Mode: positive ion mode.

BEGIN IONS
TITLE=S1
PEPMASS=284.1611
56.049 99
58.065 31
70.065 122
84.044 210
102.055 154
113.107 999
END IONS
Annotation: Ranked ion formulas (unconfirmed): C13H22N3O4+ (100% of fragment height). Top candidate: [M+H]+ of C13H21N3O4. If C13H22N3O4+: fragment formulas: 113.107 C6H13N2+, 102.055 C4H8NO2+, 84.044 C4H6NO+, 70.065 C4H8N+, 56.049 C3H6N+. RT = 3.0 min

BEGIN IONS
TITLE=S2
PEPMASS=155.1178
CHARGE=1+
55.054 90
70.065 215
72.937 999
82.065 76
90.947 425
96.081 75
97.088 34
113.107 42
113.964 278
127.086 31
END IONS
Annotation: Best ion formula, uncertain: C8H15N2O+. Much of the strong signal is not assigned to this ion. RT = 3.0 min

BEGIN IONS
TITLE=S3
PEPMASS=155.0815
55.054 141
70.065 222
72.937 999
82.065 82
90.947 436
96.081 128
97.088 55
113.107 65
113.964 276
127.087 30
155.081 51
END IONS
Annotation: Best ion formula, uncertain: C7H11N2O2+. Much of the strong signal is not assigned to this ion. RT = 3.4 min

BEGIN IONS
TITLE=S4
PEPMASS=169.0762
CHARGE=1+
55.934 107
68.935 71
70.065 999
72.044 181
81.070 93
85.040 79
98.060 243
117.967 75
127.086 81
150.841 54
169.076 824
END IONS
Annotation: Ion formula C11H9N2+; adduct and structure open. RT = 3.4 min

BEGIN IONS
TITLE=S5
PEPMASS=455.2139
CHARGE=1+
70.065 999 C4H8N+
72.081 366 C4H10N+
84.044 522 C4H6NO+
102.055 660 C4H8NO2+
118.086 204 C5H12NO2+
152.940 54
181.097 511 C9H13N2O2+
183.113 911 C9H15N2O2+
191.081 62 C10H11N2O2+
209.093 489 C10H13N2O3+
213.126 107 C13H15N3+•
229.119 985 C10H17N2O4+
294.920 51
338.135 248 C15H20N3O6+
END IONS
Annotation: C20H31N4O8+; most likely C20H30N4O8 as [M+H]+. No structure assigned. Class: Polypeptides. Estimated probability 0.87. RT = 3.3 min.
Chance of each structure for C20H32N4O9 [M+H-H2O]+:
CC(C)C(NC(=O)C(CCC(=O)O)NC(=O)C1CCCN1C(=O)C(N)CCC(=O)O)C(=O)O (in silico) (10%)
none of these (90%)

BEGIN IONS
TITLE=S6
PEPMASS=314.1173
72.081 66 C4H10N+
86.096 154 C5H12N+
95.060 87 C5H7N2+
111.055 92 C5H7N2O+
112.021 54 C5H6NS+
123.055 99 C6H7N2O+
125.071 253 C6H9N2O+
141.048 60 C6H9N2S+
141.066 33
151.050 999 C7H7N2O2+
169.043 231 C7H9N2OS+
197.038 128 C8H9N2O2S+
268.129 636 C12H18N3O4+ loss of CH2S
314.118 35 precursor
END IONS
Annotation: Best ion formula, uncertain: C13H20N3O4S+. Estimated probability 0.53. RT = 3.4 min

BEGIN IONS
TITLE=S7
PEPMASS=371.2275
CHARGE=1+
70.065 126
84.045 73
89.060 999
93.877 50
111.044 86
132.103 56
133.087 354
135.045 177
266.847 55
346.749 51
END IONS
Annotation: Small ions: 111.044 C6H7O2+, 89.060 C4H9O2+, 84.045 C4H6NO+, 70.065 C4H8N+. Possible markers: 89.060 (polyethylene glycol unit). RT = 3.3 min

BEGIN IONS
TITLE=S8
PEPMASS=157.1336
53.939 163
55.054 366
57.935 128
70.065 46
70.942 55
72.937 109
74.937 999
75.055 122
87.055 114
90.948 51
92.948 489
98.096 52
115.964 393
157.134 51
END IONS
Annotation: Best ion formula, uncertain: C8H17N2O+. The call may need more than this one scan. Much of the strong signal is not assigned to this ion. RT = 3.2 min

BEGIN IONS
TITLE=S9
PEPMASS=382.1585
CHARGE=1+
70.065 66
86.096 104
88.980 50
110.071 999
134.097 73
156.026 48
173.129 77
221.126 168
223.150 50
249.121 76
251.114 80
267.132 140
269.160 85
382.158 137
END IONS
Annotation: Small ions: 134.097 C9H12N+, 110.071 C5H8N3+, 86.096 C5H12N+, 70.065 C4H8N+. Possible markers: 110.071 (histidine immonium). RT = 3.1 min

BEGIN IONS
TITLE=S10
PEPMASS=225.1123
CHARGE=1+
55.054 56 C4H7+
57.033 31
84.044 74
86.060 69
86.096 30
91.054 585 C7H7+
95.049 65 C6H7O+
119.049 295 C8H7O+
136.052 36
151.075 999 C9H11O2+ loss of C3H6O2
155.118 33
165.102 46
END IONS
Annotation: C12H17O4+; most likely C12H16O4 as [M+H]+. No structure assigned. Class: Phenols. Estimated probability 0.86. RT = 3.3 min.
Chance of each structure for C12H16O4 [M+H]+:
2-(4-hydroxy-3-methoxyphenyl)ethyl propanoate, CCC(=O)OCCc1ccc(O)c(OC)c1 (24%)
none of these (76%)

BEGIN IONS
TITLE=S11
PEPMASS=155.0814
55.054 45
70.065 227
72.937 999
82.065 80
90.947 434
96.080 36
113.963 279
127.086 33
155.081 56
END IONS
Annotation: Best ion formula, uncertain: C7H11N2O2+. Much of the strong signal is not assigned to this ion. RT = 3.0 min

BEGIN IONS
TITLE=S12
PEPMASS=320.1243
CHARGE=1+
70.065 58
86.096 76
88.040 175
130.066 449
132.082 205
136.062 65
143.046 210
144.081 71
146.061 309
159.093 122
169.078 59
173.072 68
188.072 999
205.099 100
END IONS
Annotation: Ion formula C15H18N3O5+; adduct and structure open. This scan alone may not settle the call. RT = 3.1 min

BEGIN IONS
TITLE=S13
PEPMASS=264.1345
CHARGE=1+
55.054 100 C4H7+
56.049 71 C3H6N+
70.065 76 C4H8N+
84.044 395 C4H6NO+
98.096 90 C6H12N+
113.107 883 C6H13N2+
124.095 42
135.092 999 C8H11N2+
136.095 599
137.099 315
165.103 39
166.062 121 C7H8N3O2+ loss of C6H10O
224.140 322
248.139 37
END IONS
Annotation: Best ion formula, uncertain: C13H18N3O3+. This scan alone may not settle the call. Estimated probability 0.69. RT = 3.0 min

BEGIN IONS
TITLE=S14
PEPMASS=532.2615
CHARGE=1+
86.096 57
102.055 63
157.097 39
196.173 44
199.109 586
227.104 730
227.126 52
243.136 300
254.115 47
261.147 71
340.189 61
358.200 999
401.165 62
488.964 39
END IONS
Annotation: Small ions: 102.055 C4H8NO2+, 86.096 C5H12N+. RT = 3.1 min

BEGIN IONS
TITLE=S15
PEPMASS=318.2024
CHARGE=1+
74.023 99 C2H4NO2+
84.081 56 C5H10N+
86.096 999 C5H12N+
102.091 210 C5H12NO+
143.118 807 C7H15N2O+
148.097 357 C6H14NO3+
END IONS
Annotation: C14H28N3O5+; most likely C14H27N3O5 as [M+H]+. No structure assigned. Estimated probability 0.86. RT = 3.3 min

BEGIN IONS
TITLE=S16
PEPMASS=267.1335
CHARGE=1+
69.070 62 C5H9+
97.065 618 C6H9O+
99.080 145 C6H11O+
111.055 414 C5H7N2O+
112.037 161
123.079 101
124.087 93
137.071 108 C7H9N2O+
149.071 999 C8H9N2O+
153.066 830 C7H9N2O2+
171.077 210 C7H11N2O3+ loss of C6H8O
191.082 73 C10H11N2O2+ loss of C3H8O2
196.095 211
267.132 215 precursor
END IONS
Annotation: Best ion formula, uncertain: C13H19N2O4+. Possibly formed in the source. Estimated probability 0.73. RT = 3.4 min

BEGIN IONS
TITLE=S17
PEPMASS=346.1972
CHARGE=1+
70.065 42 C4H8N+
72.081 560 C4H10N+
84.044 43 C4H6NO+
86.096 275 C5H12N+
88.039 68 C3H6NO2+
114.055 51 C5H8NO2+
127.086 152 C6H11N2O+
132.102 99 C6H14NO2+
142.086 228 C7H12NO2+
169.097 83 C8H13N2O2+
187.108 999 C8H15N2O3+
END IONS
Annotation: Tentatively Asp-Val-Leu, CC(C)CC(NC(=O)C(NC(=O)C(N)CC(=O)O)C(C)C)C(=O)O or a related isomer (C15H27N3O6, [M+H]+). Class: Polypeptides. Estimated probability 0.50. RT = 3.3 min.
Chance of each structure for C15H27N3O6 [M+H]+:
Asp-Val-Leu, CC(C)CC(NC(=O)C(NC(=O)C(N)CC(=O)O)C(C)C)C(=O)O (17%)
Asp-Val-Ile, CCC(C)C(NC(=O)C(NC(=O)C(N)CC(=O)O)C(C)C)C(=O)O (8%)
none of these (75%)

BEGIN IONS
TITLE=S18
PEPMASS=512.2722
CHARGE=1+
70.065 999 C4H8N+
72.081 139 C4H10N+
77.031 52
86.027 67
94.071 60
116.071 136 C5H10NO2+
183.150 314 C10H19N2O+
199.108 61 C9H15N2O3+
211.145 184 C11H19N2O2+
213.124 819 C10H17N2O3+
284.125 234 C12H18N3O5+
397.203 68
END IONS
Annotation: Best ion formula, uncertain: C23H38N5O8+. Another ion of the same compound would help confirm this. Estimated probability 0.74. RT = 3.4 min

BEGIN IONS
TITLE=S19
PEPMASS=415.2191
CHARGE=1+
81.070 349 C6H9+
98.096 138 C6H12N+
99.080 168 C6H11O+
127.086 287 C6H11N2O+
130.050 168 C5H8NO3+
157.133 534 C8H17N2O+
168.066 151 C8H10NO3+
171.077 298 C7H11N2O3+
174.091 430 C11H12NO+
191.118 999 C11H15N2O+
195.076 183 C9H11N2O3+
320.161 290 C16H22N3O4+ loss of C2H9NO3
328.187 173 C15H26N3O5+ loss of C3H5NO2
338.171 491 C16H24N3O5+ loss of C2H7NO2
END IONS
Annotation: Ion formula C18H31N4O7+; adduct and structure open. This scan alone may not settle the call. Estimated probability 0.93. RT = 3.0 min

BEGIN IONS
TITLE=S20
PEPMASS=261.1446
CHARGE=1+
60.044 81 C2H6NO+
68.049 84 C4H6N+
70.065 221 C4H8N+
84.044 42 C4H6NO+
86.060 161 C4H8NO+
86.096 999 C5H12N+
88.039 41 C3H6NO2+
98.060 64 C5H8NO+
106.050 75 C3H8NO3+
107.049 90 C7H7O+
114.055 69 C5H8NO2+
120.081 493 C8H10N+
128.107 140 C7H14NO+
136.076 169 C8H10NO+
END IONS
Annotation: Tentatively Leu-Glu, CC(C)CC(N)C(=O)NC(CCC(=O)O)C(=O)O or a related isomer (C11H20N2O5, [M+H]+). Class: Carboxylic acids and derivatives. Estimated probability 0.58. RT = 3.0 min

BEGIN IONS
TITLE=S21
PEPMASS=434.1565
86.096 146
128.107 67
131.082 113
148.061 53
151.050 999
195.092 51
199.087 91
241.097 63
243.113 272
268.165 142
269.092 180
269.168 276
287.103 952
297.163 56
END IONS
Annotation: Small ions: 148.061 C5H10NO4+, 131.082 C5H11N2O2+, 128.107 C7H14NO+, 86.096 C5H12N+. Ranked ion formulas (unconfirmed): C20H24N3O8+ (84% of fragment height). RT = 3.0 min

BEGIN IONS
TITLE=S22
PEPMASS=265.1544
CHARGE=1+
55.054 134 C4H7+
72.081 999 C4H10N+
120.081 140 C8H10N+
166.087 47
END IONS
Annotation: Likely Valylphenylalanine, CC(C)C(N)C(=O)NC(Cc1ccccc1)C(=O)O or a close isomer (C14H20N2O3, [M+H]+). Class: Carboxylic acids and derivatives. Estimated probability 0.77. RT = 3.1 min.
Chance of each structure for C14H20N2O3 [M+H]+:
Valylphenylalanine, CC(C)C(N)C(=O)NC(Cc1ccccc1)C(=O)O (77%)
none of these (23%)

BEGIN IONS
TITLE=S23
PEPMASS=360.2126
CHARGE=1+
70.065 78 C4H8N+
72.081 999 C4H10N+
84.044 325 C4H6NO+
86.096 324 C5H12N+
100.039 99 C4H6NO2+
102.055 384 C4H8NO2+
130.050 77 C5H8NO3+
132.102 194 C6H14NO2+
146.118 132 C7H16NO2+
197.128 166 C10H17N2O2+
201.123 388 C9H17N2O3+
203.118 100
229.119 122 C10H17N2O4+
243.135 137
END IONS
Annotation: Tentatively Glu-Val-Leu, CC(C)CC(NC(=O)C(NC(=O)C(N)CCC(=O)O)C(C)C)C(=O)O or a related isomer (C16H29N3O6, [M+H]+). Estimated probability 0.52. RT = 3.4 min.
Chance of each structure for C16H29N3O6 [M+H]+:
Glu-Val-Ile, CCC(C)C(NC(=O)C(NC(=O)C(N)CCC(=O)O)C(C)C)C(=O)O (30%)
Glu-Val-Leu, CC(C)CC(NC(=O)C(NC(=O)C(N)CCC(=O)O)C(C)C)C(=O)O (10%)
none of these (60%)

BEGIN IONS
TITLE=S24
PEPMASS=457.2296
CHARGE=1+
70.065 70 C4H8N+
81.070 185 C6H9+
84.045 117 C4H6NO+
99.081 219 C6H11O+
100.113 148 C6H14N+
102.055 102 C4H8NO2+
118.123 337 C6H16NO+
125.072 266 C6H9N2O+
139.124 92 C8H15N2+
156.066 208 C7H10NO3+
157.135 177
169.062 128
188.104 999
286.179 191 C16H22N4O+•
END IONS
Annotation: Best ion formula, uncertain: C20H33N4O8+. Another ion of the same compound would help confirm this. Estimated probability 0.84. RT = 3.1 min

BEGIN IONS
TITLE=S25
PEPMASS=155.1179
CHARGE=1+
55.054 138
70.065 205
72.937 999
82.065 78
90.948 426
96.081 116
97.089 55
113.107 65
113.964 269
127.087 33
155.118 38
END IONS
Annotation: Best ion formula, uncertain: C8H15N2O+. Much of the strong signal is not assigned to this ion. RT = 3.4 min

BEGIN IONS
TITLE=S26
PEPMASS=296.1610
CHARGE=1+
84.081 60 C5H10N+
86.096 999 C5H12N+
96.081 154 C6H10N+
99.080 136 C6H11O+
128.107 149 C7H14NO+
135.067 126
165.023 232
179.039 67
183.113 134 C9H15N2O2+
194.050 232
212.061 126
225.124 182
246.081 100
278.108 103
END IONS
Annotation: Best ion formula, uncertain: C14H22N3O4+. Estimated probability 0.65. RT = 3.5 min

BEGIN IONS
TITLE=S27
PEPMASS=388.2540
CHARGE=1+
70.065 52
86.060 45
86.096 58
87.044 32
89.059 999 C4H9O2+ (piece *CCOCCO)
116.071 58
132.065 101
133.086 458 C6H13O3+ (piece *CCOCCOCCO)
177.112 75 C8H17O4+ (piece *CCOCCOCCOCCO)
245.150 39
END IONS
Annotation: [M+NH4]+ of C16H34O9, probably Octaethylene glycol, OCCOCCOCCOCCOCCOCCOCCOCCO. Class: Organooxygen compounds. Estimated probability 0.89. RT = 3.3 min.
Chance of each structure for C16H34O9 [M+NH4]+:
Octaethylene glycol, OCCOCCOCCOCCOCCOCCOCCOCCO (89%)
none of these (11%)

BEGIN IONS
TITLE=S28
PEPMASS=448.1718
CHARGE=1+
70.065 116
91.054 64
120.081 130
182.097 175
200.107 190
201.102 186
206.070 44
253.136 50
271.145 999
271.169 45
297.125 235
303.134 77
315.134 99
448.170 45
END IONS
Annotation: Small ions: 120.081 C8H10N+, 91.054 C7H7+, 70.065 C4H8N+. RT = 3.4 min

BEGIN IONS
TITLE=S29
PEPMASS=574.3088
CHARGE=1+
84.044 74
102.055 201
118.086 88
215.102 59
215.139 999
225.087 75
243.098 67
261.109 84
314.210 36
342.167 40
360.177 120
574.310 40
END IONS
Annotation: Small ions: 118.086 C5H12NO2+, 102.055 C4H8NO2+, 84.044 C4H6NO+. RT = 3.3 min

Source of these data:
Organism: Amycolatopsis japonicum
MS platform: Orbitrap ID-X
Preparation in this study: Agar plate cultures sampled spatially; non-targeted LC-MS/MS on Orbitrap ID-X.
Setting: agar plate
Study: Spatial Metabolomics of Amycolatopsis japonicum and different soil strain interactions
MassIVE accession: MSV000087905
